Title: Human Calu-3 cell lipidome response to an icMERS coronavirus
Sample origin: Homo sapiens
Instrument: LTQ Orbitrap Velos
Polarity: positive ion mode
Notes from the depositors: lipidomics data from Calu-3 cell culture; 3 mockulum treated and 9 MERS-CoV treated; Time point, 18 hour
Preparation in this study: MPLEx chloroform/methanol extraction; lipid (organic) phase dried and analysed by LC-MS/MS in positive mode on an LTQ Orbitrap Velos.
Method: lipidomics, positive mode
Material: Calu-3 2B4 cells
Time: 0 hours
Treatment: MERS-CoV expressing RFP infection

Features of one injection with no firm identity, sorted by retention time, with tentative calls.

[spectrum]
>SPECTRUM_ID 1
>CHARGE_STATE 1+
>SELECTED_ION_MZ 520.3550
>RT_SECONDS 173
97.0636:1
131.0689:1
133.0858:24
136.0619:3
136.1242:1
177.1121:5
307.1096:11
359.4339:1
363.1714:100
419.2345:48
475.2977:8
Tentatively bis(2,4-ditert-butylphenyl) ethyl phosphate, CCOP(=O)(Oc1ccc(C(C)(C)C)cc1C(C)(C)C)Oc1ccc(C(C)(C)C)cc1C(C)(C)C (C30H47O4P, [M+NH4]+). (p = 0.62).
Possible structures for C30H47O4P [M+NH4]+ (probability): 0.62 bis(2,4-ditert-butylphenyl) ethyl phosphate, CCOP(=O)(Oc1ccc(C(C)(C)C)cc1C(C)(C)C)Oc1ccc(C(C)(C)C)cc1C(C)(C)C; 0.38 other
Assigned peaks: 307.1096 C16H20O4P+; 363.1714 C20H28O4P+; 419.2345 C24H36O4P+; 475.2977 C28H44O4P+ loss of C2H7N

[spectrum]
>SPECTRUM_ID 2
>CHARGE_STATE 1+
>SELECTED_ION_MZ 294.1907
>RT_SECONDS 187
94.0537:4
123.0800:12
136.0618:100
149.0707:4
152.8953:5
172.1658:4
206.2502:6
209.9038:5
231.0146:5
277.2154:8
Best ion formula, uncertain: C13H28NO6+. A better scan would help confirm this.

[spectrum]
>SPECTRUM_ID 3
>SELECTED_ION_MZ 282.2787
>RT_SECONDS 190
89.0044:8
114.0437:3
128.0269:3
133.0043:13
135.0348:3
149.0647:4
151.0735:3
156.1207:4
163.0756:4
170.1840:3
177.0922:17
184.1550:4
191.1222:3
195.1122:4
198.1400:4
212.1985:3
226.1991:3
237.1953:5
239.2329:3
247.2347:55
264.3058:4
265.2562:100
Best ion formula, uncertain: C18H36NO+.

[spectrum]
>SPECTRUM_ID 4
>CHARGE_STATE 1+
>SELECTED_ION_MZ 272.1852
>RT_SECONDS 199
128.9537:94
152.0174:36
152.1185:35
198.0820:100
Best ion formula, uncertain: C14H26NO4+. A better scan would help confirm this.

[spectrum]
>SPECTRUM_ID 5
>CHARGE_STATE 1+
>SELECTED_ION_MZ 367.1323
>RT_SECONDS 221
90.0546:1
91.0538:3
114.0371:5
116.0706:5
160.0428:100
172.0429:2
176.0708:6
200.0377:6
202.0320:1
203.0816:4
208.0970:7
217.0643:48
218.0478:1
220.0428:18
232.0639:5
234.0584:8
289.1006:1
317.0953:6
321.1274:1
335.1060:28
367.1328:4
[M+H]+ of C17H22N2O5S, probably COC(=O)C(NC(=O)Cc1ccccc1)C1NC(C(=O)O)C(C)(C)S1. (p = 0.72).
Possible structures for C17H22N2O5S [M+H]+ (probability): 0.72 COC(=O)C(NC(=O)Cc1ccccc1)C1NC(C(=O)O)C(C)(C)S1; 0.28 other
Assigned peaks: 114.0371 C5H8NS+; 116.0706 C5H10NO2+; 160.0428 C6H10NO2S+; 176.0708 C10H10NO2+; 200.0377 C8H10NO3S+; 203.0816 C11H11N2O2+; 208.0970 C11H14NO3+; 220.0428 C11H10NO2S+; 232.0639 C9H14NO4S+; 234.0584 C12H12NO2S+; 317.0953 C16H17N2O3S+ loss of CH6O2; 335.1060 C16H19N2O4S+ loss of CH4O; 367.1328 C17H23N2O5S+ (precursor)

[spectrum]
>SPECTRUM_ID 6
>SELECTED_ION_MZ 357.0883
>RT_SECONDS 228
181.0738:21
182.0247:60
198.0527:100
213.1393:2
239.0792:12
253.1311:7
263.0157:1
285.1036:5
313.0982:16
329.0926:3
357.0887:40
Likely Penicillin G, CC1(C)SC2C(NC(=O)Cc3ccccc3)C(=O)N2C1C(=O)O or a close isomer (C16H18N2O4S, [M+Na]+). Likely class: Peptidomimetics. (p = 0.89).
Possible structures for C16H18N2O4S [M+Na]+ (probability): 0.89 Penicillin G, CC1(C)SC2C(NC(=O)Cc3ccccc3)C(=O)N2C1C(=O)O; 0.11 other
Assigned peaks: 181.0738 C10H10N2Na+; 182.0247 C6H9NNaO2S+; 198.0527 C10H9NNaO2+; 239.0792 C12H12N2NaO2+; 253.1311 C14H18N2NaO+; 285.1036 C14H18N2NaOS+ loss of C2O3; 313.0982 C15H18N2NaO2S+ loss of CO2; 357.0887 C16H18N2NaO4S+ (precursor)

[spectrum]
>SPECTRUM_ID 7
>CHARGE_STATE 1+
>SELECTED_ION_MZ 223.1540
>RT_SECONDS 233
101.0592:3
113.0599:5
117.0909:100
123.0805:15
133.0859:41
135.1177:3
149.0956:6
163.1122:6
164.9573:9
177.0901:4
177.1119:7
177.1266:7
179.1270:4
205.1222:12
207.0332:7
Tentatively 3,6,9,12-Tetraoxatetradecan-1-ol, CCOCCOCCOCCOCCO (C10H22O5, [M+H]+). Likely class: Organooxygen compounds. (p = 0.67).
Possible structures for C10H22O5 [M+H]+ (probability): 0.67 3,6,9,12-Tetraoxatetradecan-1-ol, CCOCCOCCOCCOCCO; 0.33 other
Assigned peaks: 113.0599 C6H9O2+; 117.0909 C6H13O2+; 123.0805 C8H11O+; 133.0859 C6H13O3+ loss of C4H10O2; 177.1119 C8H17O4+ loss of C2H6O; 179.1270 C8H19O4+ loss of C2H4O

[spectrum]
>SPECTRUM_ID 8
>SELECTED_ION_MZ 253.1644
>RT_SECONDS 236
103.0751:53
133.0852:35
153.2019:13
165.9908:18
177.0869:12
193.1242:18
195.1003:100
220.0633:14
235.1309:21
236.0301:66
The ion is C11H25O6+. A better scan would help confirm this.

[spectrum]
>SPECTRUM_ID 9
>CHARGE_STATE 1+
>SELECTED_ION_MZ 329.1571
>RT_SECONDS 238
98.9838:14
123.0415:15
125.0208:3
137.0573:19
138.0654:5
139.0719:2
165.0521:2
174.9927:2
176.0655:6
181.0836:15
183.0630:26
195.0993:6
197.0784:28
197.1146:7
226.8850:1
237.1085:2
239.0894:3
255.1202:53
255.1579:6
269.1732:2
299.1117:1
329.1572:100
Losses from the precursor: C2H2O3 to 255.1579, C5H8O4 to 197.1146. Tentative formulas, best first: C14H26NaO7+, score 0.14.

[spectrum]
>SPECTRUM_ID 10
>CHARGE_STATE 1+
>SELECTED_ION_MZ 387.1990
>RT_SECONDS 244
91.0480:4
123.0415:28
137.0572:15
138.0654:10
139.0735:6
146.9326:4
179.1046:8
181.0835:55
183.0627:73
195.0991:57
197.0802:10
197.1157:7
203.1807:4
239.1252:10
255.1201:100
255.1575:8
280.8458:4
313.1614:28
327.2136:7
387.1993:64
C17H32NaO8+; most likely C17H32O8 as [M+Na]+. No structure assigned. (p = 0.85).
Assigned peaks: 123.0415 C5H8NaO2+; 137.0572 C6H10NaO2+; 139.0735 C6H12NaO2+; 179.1046 C9H16NaO2+; 181.0835 C8H14NaO3+; 183.0627 C7H12NaO4+; 195.0991 C9H16NaO3+; 197.0802 C10H13O4+; 197.1157 C9H18NaO3+; 239.1252 C11H20NaO4+; 255.1201 C11H20NaO5+; 255.1575 C12H24NaO4+; 313.1614 C14H26NaO6+ loss of C3H6O2; 387.1993 C17H32NaO8+ (precursor)

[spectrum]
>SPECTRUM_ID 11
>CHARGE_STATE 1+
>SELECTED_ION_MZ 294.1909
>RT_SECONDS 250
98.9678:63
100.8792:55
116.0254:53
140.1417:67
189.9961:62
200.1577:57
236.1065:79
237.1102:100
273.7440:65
Best ion formula, uncertain: C13H28NO6+. Another ion of the same compound would help confirm this.

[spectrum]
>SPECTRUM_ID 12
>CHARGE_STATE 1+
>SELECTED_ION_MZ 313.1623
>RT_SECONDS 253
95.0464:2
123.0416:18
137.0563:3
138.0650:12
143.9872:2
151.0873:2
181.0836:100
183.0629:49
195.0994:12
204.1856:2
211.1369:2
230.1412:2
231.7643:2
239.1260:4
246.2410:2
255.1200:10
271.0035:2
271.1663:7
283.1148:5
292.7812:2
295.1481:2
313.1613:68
C14H26NaO6+; most likely C14H26O6 as [M+Na]+. No structure assigned. (p = 0.87).
Assigned peaks: 123.0416 C5H8NaO2+; 181.0836 C8H14NaO3+; 183.0629 C7H12NaO4+; 195.0994 C9H16NaO3+; 255.1200 C11H20NaO5+ loss of C3H6O; 283.1148 C12H20NaO6+ loss of C2H6; 313.1613 C14H26NaO6+ (precursor)

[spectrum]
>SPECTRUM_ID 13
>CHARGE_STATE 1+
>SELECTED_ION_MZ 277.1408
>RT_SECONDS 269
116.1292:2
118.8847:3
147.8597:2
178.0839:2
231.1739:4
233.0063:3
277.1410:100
Best ion formula, uncertain: C14H22NaO4+. A better scan would help confirm this.

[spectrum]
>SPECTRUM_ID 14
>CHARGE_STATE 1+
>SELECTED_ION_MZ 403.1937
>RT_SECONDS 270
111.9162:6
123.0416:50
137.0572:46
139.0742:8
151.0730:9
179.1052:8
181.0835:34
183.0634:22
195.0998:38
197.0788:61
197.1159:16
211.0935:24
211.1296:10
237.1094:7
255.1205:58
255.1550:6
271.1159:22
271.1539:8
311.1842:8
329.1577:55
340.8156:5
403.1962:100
C17H32NaO9+; most likely C17H32O9 as [M+Na]+. No structure assigned. (p = 0.77).
Assigned peaks: 123.0416 C5H8NaO2+; 137.0572 C6H10NaO2+; 151.0730 C7H12NaO2+; 179.1052 C9H16NaO2+; 181.0835 C8H14NaO3+; 183.0634 C7H12NaO4+; 195.0998 C9H16NaO3+; 197.0788 C8H14NaO4+; 211.0935 C9H16NaO4+; 211.1296 C10H20NaO3+; 237.1094 C11H18NaO4+; 255.1205 C11H20NaO5+; 271.1159 C11H20NaO6+; 271.1539 C14H23O5+; 311.1842 C17H27O5+ loss of H5NaO4; 329.1577 C14H26NaO7+ loss of C3H6O2; 403.1962 C17H32NaO9+ (precursor)

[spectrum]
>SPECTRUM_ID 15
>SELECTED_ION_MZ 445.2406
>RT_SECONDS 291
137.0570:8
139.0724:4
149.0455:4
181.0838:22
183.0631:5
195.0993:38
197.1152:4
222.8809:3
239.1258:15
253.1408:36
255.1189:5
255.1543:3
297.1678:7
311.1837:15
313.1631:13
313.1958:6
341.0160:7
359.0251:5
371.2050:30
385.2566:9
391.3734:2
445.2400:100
Best ion formula, uncertain: C20H38NaO9+. (p = 0.69).
Assigned peaks: 137.0570 C6H10NaO2+; 139.0724 C6H12NaO2+; 181.0838 C8H14NaO3+; 183.0631 C7H12NaO4+; 195.0993 C9H16NaO3+; 197.1152 C9H18NaO3+; 239.1258 C11H20NaO4+; 253.1408 C12H22NaO4+; 297.1678 C14H26NaO5+; 311.1837 C15H28NaO5+; 313.1631 C14H26NaO6+; 445.2400 C20H38NaO9+ (precursor)

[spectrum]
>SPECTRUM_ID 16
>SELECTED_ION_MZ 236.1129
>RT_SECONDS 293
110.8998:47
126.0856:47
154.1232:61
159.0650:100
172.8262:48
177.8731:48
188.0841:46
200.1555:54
Best ion formula, uncertain: C9H18NO6+.

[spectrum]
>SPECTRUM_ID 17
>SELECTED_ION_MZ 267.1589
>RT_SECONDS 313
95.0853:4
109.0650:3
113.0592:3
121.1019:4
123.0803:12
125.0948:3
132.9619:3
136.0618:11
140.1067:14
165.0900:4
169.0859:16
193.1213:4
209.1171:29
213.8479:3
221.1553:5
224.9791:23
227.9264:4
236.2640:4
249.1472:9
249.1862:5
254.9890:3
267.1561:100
Losses from the precursor: C6H10O4 to 121.1019. By mass alone: 123.0803 C8H11O+, 109.0650 C7H9O+, 95.0853 C7H11+.

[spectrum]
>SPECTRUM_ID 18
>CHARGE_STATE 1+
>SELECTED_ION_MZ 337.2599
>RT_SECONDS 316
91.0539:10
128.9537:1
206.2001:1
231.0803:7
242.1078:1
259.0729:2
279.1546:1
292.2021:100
Losses from the precursor: C2H7N to 292.2021. By mass alone: 91.0539 C7H7+. Tentative formulas, best first: C18H33N4O2+, score 0.37.

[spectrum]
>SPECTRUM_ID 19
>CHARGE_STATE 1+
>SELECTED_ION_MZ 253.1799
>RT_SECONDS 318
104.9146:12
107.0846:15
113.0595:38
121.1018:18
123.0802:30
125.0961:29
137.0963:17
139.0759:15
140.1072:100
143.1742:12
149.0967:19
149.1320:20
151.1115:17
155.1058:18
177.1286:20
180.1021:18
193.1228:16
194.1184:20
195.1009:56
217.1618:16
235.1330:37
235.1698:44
The ion is C15H25O3+. (p = 0.95).
Assigned peaks: 107.0846 C8H11+; 113.0595 C6H9O2+; 121.1018 C9H13+; 123.0802 C8H11O+; 125.0961 C8H13O+; 137.0963 C9H13O+; 139.0759 C8H11O2+; 149.0967 C10H13O+; 149.1320 C11H17+; 151.1115 C10H15O+; 155.1058 C9H15O2+ loss of C6H10O; 193.1228 C12H17O2+ loss of C3H8O; 195.1009 C11H15O3+ loss of C4H10; 235.1698 C15H23O2+ loss of H2O

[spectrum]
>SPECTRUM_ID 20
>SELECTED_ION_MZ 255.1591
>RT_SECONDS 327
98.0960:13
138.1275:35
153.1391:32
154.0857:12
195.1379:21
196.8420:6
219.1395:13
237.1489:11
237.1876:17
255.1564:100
Losses from the precursor: H2O to 237.1489, C2H4O2 to 195.1379. By mass alone: 153.1391 C9H17N2+, 138.1275 C9H16N+, 98.0960 C6H12N+.

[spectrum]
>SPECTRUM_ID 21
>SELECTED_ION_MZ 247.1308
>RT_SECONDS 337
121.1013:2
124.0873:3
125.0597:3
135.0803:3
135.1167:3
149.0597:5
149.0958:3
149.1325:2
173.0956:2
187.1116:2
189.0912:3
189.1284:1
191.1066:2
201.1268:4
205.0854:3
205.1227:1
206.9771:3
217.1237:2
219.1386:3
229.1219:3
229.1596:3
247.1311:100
By mass alone: 149.1325 C11H17+, 149.0958 C10H13O+, 135.1167 C10H15+, 135.0803 C9H11O+, 125.0597 C7H9O2+, 121.1013 C9H13+.

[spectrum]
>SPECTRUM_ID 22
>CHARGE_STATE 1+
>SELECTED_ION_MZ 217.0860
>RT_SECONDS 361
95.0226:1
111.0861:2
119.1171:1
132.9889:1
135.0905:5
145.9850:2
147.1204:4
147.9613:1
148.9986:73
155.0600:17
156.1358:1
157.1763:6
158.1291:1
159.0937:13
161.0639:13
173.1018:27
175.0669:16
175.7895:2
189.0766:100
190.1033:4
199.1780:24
The ion is C13H13O3+. A better scan would help confirm this. Some main peaks are unassigned, so the spectrum may be mixed.
